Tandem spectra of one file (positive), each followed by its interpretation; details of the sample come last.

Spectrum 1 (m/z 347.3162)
347.3177 232 precursor
285.2765 45
152.1025 48
151.0958 999 C6H15O4+
133.0849 156
113.1326 69 C8H17+
107.0698 51 C4H11O3+
99.1163 85 C7H15+
89.0591 655
85.1032 85
Assignment: [M+H]+ of C20H42O4; probably 2-[2-(2-tetradecoxyethoxy)ethoxy]ethanol, CCCCCCCCCCCCCCOCCOCCOCCO or a near isomer. Likely class: Organooxygen compounds. Estimated probability 0.72. Retention 7.2 min.
Candidates for C20H42O4 [M+H]+, with the chance of each: 2-[2-(2-tetradecoxyethoxy)ethoxy]ethanol, CCCCCCCCCCCCCCOCCOCCOCCO 0.72; not listed 0.28

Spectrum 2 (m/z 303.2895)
303.2859 74 precursor
252.1464 42
197.2336 49
158.9970 34
139.0174 42
125.1318 43 C9H17+
108.0734 100
107.0704 999 C4H11O3+
89.0602 748
85.1009 162 C6H13+
Assignment: [M+H]+ of C18H38O3; a weak lead is 2-(2-tetradecoxyethoxy)ethanol, CCCCCCCCCCCCCCOCCOCCO or something close to it. Estimated probability 0.51. Retention 7.2 min.
Candidates for C18H38O3 [M+H]+, with the chance of each: 2-(2-tetradecoxyethoxy)ethanol, CCCCCCCCCCCCCCOCCOCCO 0.51; not listed 0.49

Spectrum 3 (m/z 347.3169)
347.3156 231 precursor
197.2223 35
152.1034 67
151.0960 999 C6H15O4+
133.0852 464
113.1333 56
99.1178 37
97.1016 45 C7H13+
89.0601 967
85.1022 91
Assignment: [M+H]+ of C20H42O4; probably 2-[2-(2-tetradecoxyethoxy)ethoxy]ethanol, CCCCCCCCCCCCCCOCCOCCOCCO or a near isomer. Estimated probability 0.73. Retention 7.2 min.
Candidates for C20H42O4 [M+H]+, with the chance of each: 2-[2-(2-tetradecoxyethoxy)ethoxy]ethanol, CCCCCCCCCCCCCCOCCOCCOCCO 0.73; not listed 0.27

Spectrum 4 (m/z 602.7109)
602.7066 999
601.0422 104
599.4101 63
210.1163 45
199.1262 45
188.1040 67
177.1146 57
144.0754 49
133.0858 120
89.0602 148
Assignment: By mass alone: 133.0858 C6H13O3+, 89.0602 C4H9O2+. No formula scored well. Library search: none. Retention 7.2 min.

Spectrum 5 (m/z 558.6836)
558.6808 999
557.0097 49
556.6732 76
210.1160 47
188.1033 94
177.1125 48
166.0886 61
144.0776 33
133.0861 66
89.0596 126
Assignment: By mass alone: 133.0861 C6H13O3+, 89.0596 C4H9O2+. No formula scored well. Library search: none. Retention 7.3 min.

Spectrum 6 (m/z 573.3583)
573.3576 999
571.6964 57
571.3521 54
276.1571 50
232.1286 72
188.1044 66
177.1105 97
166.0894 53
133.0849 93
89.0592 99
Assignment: By mass alone: 89.0592 C4H9O2+. No formula scored well. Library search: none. Retention 7.3 min.

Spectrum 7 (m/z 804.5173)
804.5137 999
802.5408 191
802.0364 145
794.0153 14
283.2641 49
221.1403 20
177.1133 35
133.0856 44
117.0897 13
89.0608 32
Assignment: By mass alone: 133.0856 C6H13O3+. No formula scored well. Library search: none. Retention 7.3 min.

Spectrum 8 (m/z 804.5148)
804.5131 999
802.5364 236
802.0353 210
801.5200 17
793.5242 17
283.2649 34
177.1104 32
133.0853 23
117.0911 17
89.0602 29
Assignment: By mass alone: 117.0911 C6H13O2+, 89.0602 C4H9O2+. No formula scored well. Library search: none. Retention 7.3 min.

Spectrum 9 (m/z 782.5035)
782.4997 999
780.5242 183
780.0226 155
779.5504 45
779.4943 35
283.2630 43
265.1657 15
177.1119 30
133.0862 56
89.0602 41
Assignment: By mass alone: 133.0862 C6H13O3+, 89.0602 C4H9O2+. No formula scored well. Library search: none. Retention 7.3 min.

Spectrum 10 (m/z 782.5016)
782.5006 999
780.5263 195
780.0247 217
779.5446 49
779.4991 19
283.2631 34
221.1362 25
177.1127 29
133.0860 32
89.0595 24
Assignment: By mass alone: 133.0860 C6H13O3+, 89.0595 C4H9O2+. No formula scored well. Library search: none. Retention 7.3 min.

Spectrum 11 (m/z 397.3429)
397.3429 946 precursor
132.0841 49
131.0815 999 C5H11N2O2+
114.0551 364 C5H8NO2+
113.0707 43 C5H9N2O+
Assignment: C23H45N2O3+; most likely C23H44N2O3 as [M+H]+. No structure assigned. Estimated probability 0.79. Retention 7.3 min.
Candidates for C23H44N2O3 [M+H]+, with the chance of each: CCCCCCCCCCCCCCCCCC(=O)NCCN1CCOC1=O (in silico) 0.16; not listed 0.84

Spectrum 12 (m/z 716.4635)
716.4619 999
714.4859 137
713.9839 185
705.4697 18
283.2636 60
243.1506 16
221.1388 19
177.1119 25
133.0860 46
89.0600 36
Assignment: Ion formula probably C34H70NO12S+. A better scan would help confirm this. Retention 7.3 min.

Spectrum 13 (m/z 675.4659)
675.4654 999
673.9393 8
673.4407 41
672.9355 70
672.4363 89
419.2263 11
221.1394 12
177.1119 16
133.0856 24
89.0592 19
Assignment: Ion formula probably C34H68NaO11+. Retention 7.3 min.

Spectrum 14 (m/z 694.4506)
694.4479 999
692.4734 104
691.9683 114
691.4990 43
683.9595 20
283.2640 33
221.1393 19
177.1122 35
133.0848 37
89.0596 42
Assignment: By mass alone: 89.0596 C4H9O2+. No formula scored well. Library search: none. Retention 7.3 min.

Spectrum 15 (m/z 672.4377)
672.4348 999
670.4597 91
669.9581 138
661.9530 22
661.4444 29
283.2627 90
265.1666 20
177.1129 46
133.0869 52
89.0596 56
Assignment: By mass alone: 89.0596 C4H9O2+. No formula scored well. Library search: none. Retention 7.4 min.

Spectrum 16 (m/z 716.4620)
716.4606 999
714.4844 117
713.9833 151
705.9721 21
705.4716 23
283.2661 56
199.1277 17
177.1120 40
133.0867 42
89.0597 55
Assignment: Ion formula probably C34H70NO12S+. A better scan would help confirm this. Retention 7.4 min.

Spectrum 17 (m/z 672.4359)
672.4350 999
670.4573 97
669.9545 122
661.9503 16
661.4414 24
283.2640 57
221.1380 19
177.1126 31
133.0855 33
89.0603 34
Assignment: By mass alone: 133.0855 C6H13O3+, 89.0603 C4H9O2+. No formula scored well. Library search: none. Retention 7.4 min.

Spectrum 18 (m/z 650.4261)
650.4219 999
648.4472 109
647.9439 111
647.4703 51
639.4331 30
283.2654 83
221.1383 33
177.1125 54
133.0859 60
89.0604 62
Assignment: By mass alone: 133.0859 C6H13O3+. No formula scored well. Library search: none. Retention 7.4 min.

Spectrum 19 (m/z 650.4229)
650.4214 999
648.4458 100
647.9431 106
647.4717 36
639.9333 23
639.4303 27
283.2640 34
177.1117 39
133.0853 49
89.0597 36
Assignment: By mass alone: 89.0597 C4H9O2+. No formula scored well. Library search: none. Retention 7.4 min.

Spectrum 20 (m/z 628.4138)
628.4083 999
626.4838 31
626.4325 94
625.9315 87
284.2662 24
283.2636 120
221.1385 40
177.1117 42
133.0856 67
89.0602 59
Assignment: By mass alone: 133.0856 C6H13O3+, 89.0602 C4H9O2+. No formula scored well. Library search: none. Retention 7.4 min.

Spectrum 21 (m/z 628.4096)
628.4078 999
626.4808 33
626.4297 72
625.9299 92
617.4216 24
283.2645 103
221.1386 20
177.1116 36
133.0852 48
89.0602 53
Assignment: Ion formula probably C30H62NO10S+. A better scan would help confirm this. Retention 7.4 min.

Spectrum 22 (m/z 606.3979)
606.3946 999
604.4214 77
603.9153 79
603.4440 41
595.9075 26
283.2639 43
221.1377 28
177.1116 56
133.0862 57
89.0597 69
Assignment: By mass alone: 133.0862 C6H13O3+, 89.0597 C4H9O2+. No formula scored well. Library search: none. Retention 7.4 min.

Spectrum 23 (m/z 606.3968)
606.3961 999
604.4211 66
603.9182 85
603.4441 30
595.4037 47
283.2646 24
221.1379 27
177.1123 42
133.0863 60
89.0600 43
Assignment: By mass alone: 133.0863 C6H13O3+, 89.0600 C4H9O2+. No formula scored well. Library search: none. Retention 7.4 min.

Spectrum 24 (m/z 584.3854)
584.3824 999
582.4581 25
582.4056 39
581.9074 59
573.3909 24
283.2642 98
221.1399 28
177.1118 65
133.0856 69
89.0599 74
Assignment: By mass alone: 133.0856 C6H13O3+, 89.0599 C4H9O2+. No formula scored well. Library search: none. Retention 7.4 min.

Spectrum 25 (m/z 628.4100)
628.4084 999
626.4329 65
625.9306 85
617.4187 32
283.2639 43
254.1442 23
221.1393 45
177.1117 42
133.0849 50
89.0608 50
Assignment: Ion formula probably C30H62NO10S+. A better scan would help confirm this. Retention 7.4 min.

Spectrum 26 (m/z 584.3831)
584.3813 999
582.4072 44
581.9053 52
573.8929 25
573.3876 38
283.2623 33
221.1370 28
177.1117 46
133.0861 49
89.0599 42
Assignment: By mass alone: 133.0861 C6H13O3+, 89.0599 C4H9O2+. No formula scored well. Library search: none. Retention 7.4 min.

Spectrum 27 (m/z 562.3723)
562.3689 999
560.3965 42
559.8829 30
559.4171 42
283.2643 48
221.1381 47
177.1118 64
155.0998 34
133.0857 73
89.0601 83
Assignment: By mass alone: 133.0857 C6H13O3+, 89.0601 C4H9O2+. Candidate ion formulas, none certain: C32H52NO7+ 0.13. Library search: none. Retention 7.4 min.

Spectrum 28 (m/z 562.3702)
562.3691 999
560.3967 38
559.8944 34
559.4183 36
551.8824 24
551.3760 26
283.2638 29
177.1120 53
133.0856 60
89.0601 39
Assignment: By mass alone: 133.0856 C6H13O3+, 89.0601 C4H9O2+. No formula scored well. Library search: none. Retention 7.5 min.

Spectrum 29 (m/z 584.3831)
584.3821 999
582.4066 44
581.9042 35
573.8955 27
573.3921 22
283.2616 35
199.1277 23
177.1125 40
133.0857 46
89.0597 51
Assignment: By mass alone: 133.0857 C6H13O3+, 89.0597 C4H9O2+. No formula scored well. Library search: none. Retention 7.5 min.

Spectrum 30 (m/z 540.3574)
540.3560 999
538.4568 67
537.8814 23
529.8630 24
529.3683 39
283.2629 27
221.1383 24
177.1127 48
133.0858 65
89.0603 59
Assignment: By mass alone: 133.0858 C6H13O3+, 89.0603 C4H9O2+. No formula scored well. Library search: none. Retention 7.5 min.
